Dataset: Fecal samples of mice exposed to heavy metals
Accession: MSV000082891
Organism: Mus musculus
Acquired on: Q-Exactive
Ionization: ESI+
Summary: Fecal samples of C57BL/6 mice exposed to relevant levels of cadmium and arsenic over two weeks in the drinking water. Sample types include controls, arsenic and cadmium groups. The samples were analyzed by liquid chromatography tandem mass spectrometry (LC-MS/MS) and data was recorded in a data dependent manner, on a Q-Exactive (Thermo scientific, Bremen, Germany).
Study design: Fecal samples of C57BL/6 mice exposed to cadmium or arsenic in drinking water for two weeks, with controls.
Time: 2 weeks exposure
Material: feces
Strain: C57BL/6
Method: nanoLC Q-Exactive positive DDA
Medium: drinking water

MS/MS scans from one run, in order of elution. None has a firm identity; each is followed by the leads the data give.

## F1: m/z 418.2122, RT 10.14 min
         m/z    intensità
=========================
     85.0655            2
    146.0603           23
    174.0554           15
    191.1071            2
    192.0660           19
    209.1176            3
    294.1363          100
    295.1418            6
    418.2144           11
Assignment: Candidate ion formulas, none certain: C25H28N3O3+ 0.14. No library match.

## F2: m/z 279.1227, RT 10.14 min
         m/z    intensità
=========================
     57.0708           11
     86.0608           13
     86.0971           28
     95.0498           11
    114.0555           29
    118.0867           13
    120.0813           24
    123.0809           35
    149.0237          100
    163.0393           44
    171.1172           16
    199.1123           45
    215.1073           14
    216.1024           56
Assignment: Neutral losses: CH2O2 + H2O to 215.1073. Small ions: 171.1172 C13H15+, 120.0813 C8H10N+, 118.0867 C5H12NO2+, 114.0555 C5H8NO2+, 95.0498 C6H7O+, 86.0971 C5H12N+, 86.0608 C4H8NO+, 57.0708 C4H9+. Possible markers: 120.0813 (phenylalanine immonium), 86.0971 (leucine or isoleucine immonium). No formula scored well. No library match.

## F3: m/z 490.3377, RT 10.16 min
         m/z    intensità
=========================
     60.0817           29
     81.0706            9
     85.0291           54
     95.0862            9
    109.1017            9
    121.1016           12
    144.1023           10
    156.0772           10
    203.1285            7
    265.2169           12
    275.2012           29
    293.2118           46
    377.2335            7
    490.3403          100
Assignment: A weak lead: CAR 18:1;O4, C25H47NO8, [M+H]+. (p = 0.84).
Annotated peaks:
  60.0817 C3H10N+
  81.0706 C6H9+
  85.0291 C4H5O2+
  95.0862 C7H11+
  109.1017 C8H13+
  121.1016 C9H13+
  144.1023 C7H14NO2+
  203.1285 C10H19O4+
  265.2169 C17H29O2+
  377.2335 C22H33O5+
  490.3403 C25H48NO8+ precursor
